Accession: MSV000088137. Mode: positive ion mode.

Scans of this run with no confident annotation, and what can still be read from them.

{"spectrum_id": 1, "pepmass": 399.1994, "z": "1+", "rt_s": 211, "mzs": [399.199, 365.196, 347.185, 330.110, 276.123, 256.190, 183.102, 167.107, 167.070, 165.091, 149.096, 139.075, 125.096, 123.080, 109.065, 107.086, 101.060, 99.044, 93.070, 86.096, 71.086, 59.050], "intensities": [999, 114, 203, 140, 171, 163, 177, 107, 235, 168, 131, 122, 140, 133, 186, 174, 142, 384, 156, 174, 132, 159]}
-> Low-mass fragments fit 167.107 C10H15O2+, 167.070 C9H11O3+, 149.096 C10H13O+, 125.096 C8H13O+, 123.080 C8H11O+, 109.065 C7H9O+, 107.086 C8H11+, 101.060 C5H9O2+, 99.044 C5H7O2+, 93.070 C7H9+, 86.096 C5H12N+, 71.086 C5H11+, 59.050 C3H7O+. Possible markers: 86.096 (leucine or isoleucine immonium).

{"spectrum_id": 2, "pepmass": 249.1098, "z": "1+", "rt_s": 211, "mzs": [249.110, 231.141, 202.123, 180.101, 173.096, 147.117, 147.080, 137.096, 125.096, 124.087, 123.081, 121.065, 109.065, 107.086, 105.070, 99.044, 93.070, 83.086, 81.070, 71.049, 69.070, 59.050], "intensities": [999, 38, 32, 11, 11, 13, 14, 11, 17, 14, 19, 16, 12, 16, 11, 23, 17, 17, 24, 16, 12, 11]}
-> Tentative composition C12H18NaO4+. This scan alone may not settle the call. Estimated probability 0.78.
Annotated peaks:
  m/z 59.050 C3H7O+
  m/z 69.070 C5H9+
  m/z 71.049 C4H7O+
  m/z 81.070 C6H9+
  m/z 83.086 C6H11+
  m/z 93.070 C7H9+
  m/z 99.044 C5H7O2+
  m/z 105.070 C8H9+
  m/z 107.086 C8H11+
  m/z 109.065 C7H9O+
  m/z 121.065 C8H9O+
  m/z 123.081 C8H11O+
  m/z 125.096 C8H13O+
  m/z 137.096 C9H13O+
  m/z 147.080 C10H11O+
  m/z 147.117 C11H15+
  m/z 173.096 C12H13O+ (H5NaO3 lost)
  m/z 249.110 C12H18NaO4+ precursor

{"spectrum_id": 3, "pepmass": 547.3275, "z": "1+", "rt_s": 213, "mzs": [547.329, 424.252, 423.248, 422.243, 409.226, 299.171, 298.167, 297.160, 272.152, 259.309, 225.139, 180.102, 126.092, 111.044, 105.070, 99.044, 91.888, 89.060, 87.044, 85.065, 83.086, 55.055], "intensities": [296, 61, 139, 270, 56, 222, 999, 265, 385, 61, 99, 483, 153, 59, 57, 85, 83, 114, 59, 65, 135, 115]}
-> C32H43N4O4+; most likely C32H42N4O4 as [M+H]+. No structure assigned. This scan alone may not settle the call. Estimated probability 0.74.
Annotated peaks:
  m/z 55.055 C4H7+
  m/z 83.086 C6H11+
  m/z 85.065 C5H9O+
  m/z 87.044 C4H7O2+
  m/z 99.044 C5H7O2+
  m/z 105.070 C8H9+
  m/z 111.044 C6H7O2+
  m/z 126.092 C7H12NO+
  m/z 180.102 C10H14NO2+
  m/z 225.139 C15H17N2+
  m/z 272.152 C16H20N2O2+•
  m/z 297.160 C18H21N2O2+
  m/z 298.167 C18H22N2O2+•
  m/z 422.243 C25H32N3O3+
  m/z 547.329 C32H43N4O4+ precursor
